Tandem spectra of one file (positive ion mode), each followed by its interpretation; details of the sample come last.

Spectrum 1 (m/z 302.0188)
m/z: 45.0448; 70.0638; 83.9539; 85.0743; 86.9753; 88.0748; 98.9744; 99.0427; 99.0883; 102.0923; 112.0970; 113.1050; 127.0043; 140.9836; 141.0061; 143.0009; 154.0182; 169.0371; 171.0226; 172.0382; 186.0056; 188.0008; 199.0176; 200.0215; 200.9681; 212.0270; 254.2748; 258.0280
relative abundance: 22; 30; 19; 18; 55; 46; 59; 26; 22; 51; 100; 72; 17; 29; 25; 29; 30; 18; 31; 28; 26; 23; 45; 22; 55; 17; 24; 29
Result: Losses from the precursor: CO2 to 258.0280. Small ions: 88.0748 C4H10NO+. Formula: undetermined. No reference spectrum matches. RT 54.5 min.

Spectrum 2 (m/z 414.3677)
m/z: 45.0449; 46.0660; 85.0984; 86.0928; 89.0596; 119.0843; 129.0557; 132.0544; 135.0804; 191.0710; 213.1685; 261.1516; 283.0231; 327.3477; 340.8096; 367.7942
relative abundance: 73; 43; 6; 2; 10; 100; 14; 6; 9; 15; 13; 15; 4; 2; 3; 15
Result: Small ions: 89.0596 C4H9O2+, 46.0660 C2H8N+. Tentative formulas, best first: C23H48N3O3+ 0.46. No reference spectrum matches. RT 54.5 min.

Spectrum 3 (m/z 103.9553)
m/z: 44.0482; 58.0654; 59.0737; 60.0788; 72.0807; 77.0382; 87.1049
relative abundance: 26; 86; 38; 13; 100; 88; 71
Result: Formula: undetermined. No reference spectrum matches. RT 54.6 min.

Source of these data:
Sample origin: Homo sapiens
MS platform: 6545 Q-TOF LC/MS
Dose: 2 uL injection
Project: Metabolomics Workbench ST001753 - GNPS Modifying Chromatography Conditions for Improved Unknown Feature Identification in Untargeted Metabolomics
